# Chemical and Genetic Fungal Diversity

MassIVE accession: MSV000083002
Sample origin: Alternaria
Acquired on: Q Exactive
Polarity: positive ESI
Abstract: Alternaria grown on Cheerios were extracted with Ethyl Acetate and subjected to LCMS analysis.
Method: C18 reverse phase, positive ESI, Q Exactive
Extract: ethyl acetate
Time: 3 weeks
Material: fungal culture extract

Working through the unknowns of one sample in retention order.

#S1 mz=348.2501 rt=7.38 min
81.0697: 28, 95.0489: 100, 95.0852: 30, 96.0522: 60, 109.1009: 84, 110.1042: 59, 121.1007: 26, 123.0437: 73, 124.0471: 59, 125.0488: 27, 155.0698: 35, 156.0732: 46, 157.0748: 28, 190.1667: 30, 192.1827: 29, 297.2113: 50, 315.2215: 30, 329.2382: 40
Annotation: Tentative composition C19H35NNaO3+. This ion alone may not settle the call.

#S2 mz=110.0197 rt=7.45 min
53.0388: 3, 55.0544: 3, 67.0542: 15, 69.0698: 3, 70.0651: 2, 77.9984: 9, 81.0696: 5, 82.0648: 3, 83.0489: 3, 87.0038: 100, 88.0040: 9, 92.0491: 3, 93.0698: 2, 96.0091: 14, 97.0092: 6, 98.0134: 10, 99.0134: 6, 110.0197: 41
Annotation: Probably not a sample metabolite as such: magnesium adduct ion, MgC2H4N3O+. A better scan would help confirm this. (p = 0.89)

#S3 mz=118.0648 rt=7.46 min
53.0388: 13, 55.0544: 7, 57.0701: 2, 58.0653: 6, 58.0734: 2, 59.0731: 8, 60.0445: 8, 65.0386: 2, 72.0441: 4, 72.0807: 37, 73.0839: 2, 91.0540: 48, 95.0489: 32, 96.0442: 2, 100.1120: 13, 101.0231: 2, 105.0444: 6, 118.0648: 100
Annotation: Tentative composition C8H8N+.

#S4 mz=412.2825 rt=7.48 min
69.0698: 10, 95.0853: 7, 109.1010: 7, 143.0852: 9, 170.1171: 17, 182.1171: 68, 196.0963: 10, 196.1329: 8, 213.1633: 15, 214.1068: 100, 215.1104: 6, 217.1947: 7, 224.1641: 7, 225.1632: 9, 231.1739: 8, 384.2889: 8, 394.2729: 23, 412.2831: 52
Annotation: Ion formula C26H38NO3+; adduct and structure open. (p = 0.99).
Annotated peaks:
- 69.0698: C5H9+
- 95.0853: C7H11+
- 109.1010: C8H13+
- 143.0852: C11H11+
- 170.1171: C9H16NO2+
- 182.1171: C10H16NO2+
- 196.0963: C10H14NO3+
- 196.1329: C11H18NO2+
- 213.1633: C16H21+
- 217.1947: C16H25+
- 224.1641: C13H22NO2+
- 225.1632: C17H21+
- 231.1739: C16H23O+
- 384.2889: C25H38NO2+ (CO lost)
- 394.2729: C26H36NO2+ (H2O lost)
- 412.2831: C26H38NO3+ precursor

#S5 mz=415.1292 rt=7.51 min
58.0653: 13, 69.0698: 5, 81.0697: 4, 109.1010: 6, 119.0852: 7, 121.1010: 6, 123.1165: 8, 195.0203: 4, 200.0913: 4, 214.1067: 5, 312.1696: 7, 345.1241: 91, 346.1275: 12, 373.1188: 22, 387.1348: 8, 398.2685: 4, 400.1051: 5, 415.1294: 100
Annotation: Tentatively CCC(C)C=C(C)C=CC1=CC2=C(Cl)C3=C(C(C)=O)C(=O)OC3(C)C(=O)C2=CO1 or a related isomer (C23H23ClO5, [M+H]+). (p = 0.50).
Possible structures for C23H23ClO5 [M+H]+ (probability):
- 0.20 CCC(C)C=C(C)C=CC1=CC2=C(Cl)C3=C(C(C)=O)C(=O)OC3(C)C(=O)C2=CO1
- 0.19 Rubrorotiorin, CCC(C)C=C(C)C=CC1=CC2=C(Cl)C(=O)C3(C)OC(=O)C(C(C)=O)=C3C2=CO1
- 0.61 not listed
Annotated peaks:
- 69.0698: C5H9+
- 81.0697: C6H9+
- 109.1010: C8H13+
- 119.0852: C9H11+
- 123.1165: C9H15+
- 195.0203: C10H8ClO2+
- 345.1241: C20H22ClO3+ (C3H2O2 lost)
- 373.1188: C21H22ClO4+ (C2H2O lost)
- 387.1348: C22H24ClO4+ (CO lost)
- 415.1294: C23H24ClO5+ precursor

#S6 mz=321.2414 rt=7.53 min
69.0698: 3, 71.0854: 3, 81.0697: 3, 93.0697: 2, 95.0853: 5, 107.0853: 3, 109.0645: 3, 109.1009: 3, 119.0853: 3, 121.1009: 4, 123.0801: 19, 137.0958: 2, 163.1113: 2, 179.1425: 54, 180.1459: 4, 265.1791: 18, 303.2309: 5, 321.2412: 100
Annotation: A weak lead: FA 20:4;O, C20H32O3, [M+H]+. (p = 0.53).
Annotated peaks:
- 69.0698: C5H9+
- 71.0854: C5H11+
- 81.0697: C6H9+
- 93.0697: C7H9+
- 95.0853: C7H11+
- 107.0853: C8H11+
- 109.0645: C7H9O+
- 109.1009: C8H13+
- 119.0853: C9H11+
- 123.0801: C8H11O+
- 137.0958: C9H13O+
- 163.1113: C11H15O+
- 179.1425: C12H19O+
- 265.1791: C16H25O3+ (C4H8 lost)
- 303.2309: C20H31O2+ (H2O lost)
- 321.2412: C20H33O3+ precursor

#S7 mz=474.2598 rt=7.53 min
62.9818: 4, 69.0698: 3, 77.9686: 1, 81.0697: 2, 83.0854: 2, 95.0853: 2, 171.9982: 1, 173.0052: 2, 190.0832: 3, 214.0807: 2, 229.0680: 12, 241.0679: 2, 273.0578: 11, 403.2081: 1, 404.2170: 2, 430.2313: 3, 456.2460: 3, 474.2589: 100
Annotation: Fragments with one fitting formula: 95.0853 C7H11+, 83.0854 C6H11+, 81.0697 C6H9+, 69.0698 C5H9+.

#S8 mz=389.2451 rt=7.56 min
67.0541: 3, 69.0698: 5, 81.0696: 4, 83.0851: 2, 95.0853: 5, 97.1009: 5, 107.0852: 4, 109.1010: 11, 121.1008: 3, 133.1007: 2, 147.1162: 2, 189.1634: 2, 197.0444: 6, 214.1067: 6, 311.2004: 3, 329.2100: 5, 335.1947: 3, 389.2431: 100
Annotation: Tentative composition C25H34NaO2+. This ion alone may not settle the call. (p = 0.87).
Annotated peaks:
- 67.0541: C5H7+
- 69.0698: C5H9+
- 81.0696: C6H9+
- 83.0851: C6H11+
- 95.0853: C7H11+
- 97.1009: C7H13+
- 107.0852: C8H11+
- 109.1010: C8H13+
- 133.1007: C10H13+
- 147.1162: C11H15+
- 189.1634: C14H21+
- 311.2004: C21H27O2+ (C4H7Na lost)
- 389.2431: C25H34NaO2+ precursor

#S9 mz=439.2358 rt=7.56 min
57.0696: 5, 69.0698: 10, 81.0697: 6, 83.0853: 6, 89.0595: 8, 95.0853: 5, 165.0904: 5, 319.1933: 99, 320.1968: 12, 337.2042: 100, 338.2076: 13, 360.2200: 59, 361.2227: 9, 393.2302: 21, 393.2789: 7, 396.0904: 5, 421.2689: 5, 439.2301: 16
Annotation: Neutral losses: CH2O2 to 393.2302. Tentative formulas, best first: C21H35N4O4S+ (87% of fragment height). Top candidate: [M+H]+ of C21H34N4O4S. Under C21H35N4O4S+: main product ions: 393.2302 C20H33N4O2S+, 337.2042 C17H29N4OS+, 165.0904 C10H13O2+, 95.0853 C7H11+, 83.0853 C6H11+, 81.0697 C6H9+, 69.0698 C5H9+, 57.0696 C4H9+.

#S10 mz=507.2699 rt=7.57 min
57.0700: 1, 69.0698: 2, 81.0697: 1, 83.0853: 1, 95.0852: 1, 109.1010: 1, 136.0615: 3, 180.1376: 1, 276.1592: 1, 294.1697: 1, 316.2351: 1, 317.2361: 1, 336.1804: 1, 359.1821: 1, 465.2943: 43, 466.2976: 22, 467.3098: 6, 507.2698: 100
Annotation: Ion formula C29H40NaO6+; adduct and structure open. This ion alone may not settle the call.

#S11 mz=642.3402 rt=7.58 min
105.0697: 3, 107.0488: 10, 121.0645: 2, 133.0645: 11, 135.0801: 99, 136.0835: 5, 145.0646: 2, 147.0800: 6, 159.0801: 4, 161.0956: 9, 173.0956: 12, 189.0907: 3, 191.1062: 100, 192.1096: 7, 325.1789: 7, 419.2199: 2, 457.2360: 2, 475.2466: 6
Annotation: [M+NH4]+ of C39H44O7, probably CC(C)(c1ccc(OCC(O)COc2ccc(C(C)(C)c3ccc(OCC4CO4)cc3)cc2)cc1)c1ccc(OCC2CO2)cc1. Likely class: Benzene and substituted derivatives. (p = 0.70).
Possible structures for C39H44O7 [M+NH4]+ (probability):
- 0.70 CC(C)(c1ccc(OCC(O)COc2ccc(C(C)(C)c3ccc(OCC4CO4)cc3)cc2)cc1)c1ccc(OCC2CO2)cc1
- 0.30 not listed
Annotated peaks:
- 107.0488: C7H7O+
- 133.0645: C9H9O+
- 135.0801: C9H11O+
- 147.0800: C10H11O+
- 161.0956: C11H13O+
- 173.0956: C12H13O+
- 191.1062: C12H15O2+ from *C(C)(C)c1ccc(OCC2CO2)cc1
- 325.1789: C21H25O3+
- 475.2466: C30H35O5+

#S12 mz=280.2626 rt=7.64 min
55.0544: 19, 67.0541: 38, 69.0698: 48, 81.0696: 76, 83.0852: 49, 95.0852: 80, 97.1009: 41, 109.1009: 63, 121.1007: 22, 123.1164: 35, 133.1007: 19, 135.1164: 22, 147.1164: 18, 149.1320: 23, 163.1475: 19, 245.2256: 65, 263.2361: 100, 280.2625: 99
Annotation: A weak lead: FA 18:2 amide, C18H33NO, [M+H]+. (p = 0.66).
Annotated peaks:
- 55.0544: C4H7+
- 67.0541: C5H7+
- 69.0698: C5H9+
- 81.0696: C6H9+
- 83.0852: C6H11+
- 95.0852: C7H11+
- 97.1009: C7H13+
- 109.1009: C8H13+
- 123.1164: C9H15+
- 133.1007: C10H13+
- 135.1164: C10H15+
- 147.1164: C11H15+
- 149.1320: C11H17+
- 163.1475: C12H19+
- 245.2256: C18H29+ (H2O + NH3 lost)
- 263.2361: C18H31O+ (NH3 lost)
- 280.2625: C18H34NO+ precursor

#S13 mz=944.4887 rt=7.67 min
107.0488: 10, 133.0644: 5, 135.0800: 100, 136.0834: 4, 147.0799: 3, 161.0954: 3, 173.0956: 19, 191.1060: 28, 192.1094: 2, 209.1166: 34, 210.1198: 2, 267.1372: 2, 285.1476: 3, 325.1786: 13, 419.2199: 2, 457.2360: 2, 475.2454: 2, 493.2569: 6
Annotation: Ion C57H70NO11+, likely [M+NH4]+ of C57H66O11; structure open. (p = 0.85).
Possible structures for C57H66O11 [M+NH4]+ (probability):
- 0.16 CC(C)(c1ccc(OCC(O)CO)cc1)c1ccc(OCC(O)COc2ccc(C(C)(C)c3ccc(OCC(O)COc4ccc(C(C)(C)c5ccc(OCC6CO6)cc5)cc4)cc3)cc2)cc1 (in silico)
- 0.84 not listed
Annotated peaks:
- 107.0488: C7H7O+
- 133.0644: C9H9O+
- 135.0800: C9H11O+
- 173.0956: C12H13O+
- 191.1060: C12H15O2+
- 209.1166: C12H17O3+
- 325.1786: C21H25O3+
- 493.2569: C30H37O6+

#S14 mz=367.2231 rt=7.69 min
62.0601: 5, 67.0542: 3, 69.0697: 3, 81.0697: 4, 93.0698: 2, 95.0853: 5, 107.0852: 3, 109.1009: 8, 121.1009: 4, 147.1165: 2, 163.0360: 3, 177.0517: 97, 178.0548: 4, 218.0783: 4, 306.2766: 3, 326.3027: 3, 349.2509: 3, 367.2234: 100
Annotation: Tentative composition C22H32NaO3+. Likely class: Prenol lipids. (p = 0.81).
Possible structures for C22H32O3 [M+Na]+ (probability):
- 0.18 Tricycloalternarene 4a, COC1CCC(=O)C2=C1OC1(C)CC=C(C(C)CCC=C(C)C)C1C2
- 0.16 Tricycloalternarene 4b, COC1CCC2=C(CC3C(C(C)CCC=C(C)C)=CCC3(C)O2)C1=O
- 0.66 not listed
Annotated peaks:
- 81.0697: C6H9+
- 95.0853: C7H11+
- 109.1009: C8H13+
- 177.0517: C8H10NaO3+
- 367.2234: C22H32NaO3+ precursor

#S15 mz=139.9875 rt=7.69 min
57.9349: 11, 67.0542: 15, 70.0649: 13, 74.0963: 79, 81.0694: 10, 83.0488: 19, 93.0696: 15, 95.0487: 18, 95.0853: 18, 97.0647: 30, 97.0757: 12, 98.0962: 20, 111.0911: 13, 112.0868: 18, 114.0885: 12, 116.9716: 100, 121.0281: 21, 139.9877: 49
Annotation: No confident match or formula.
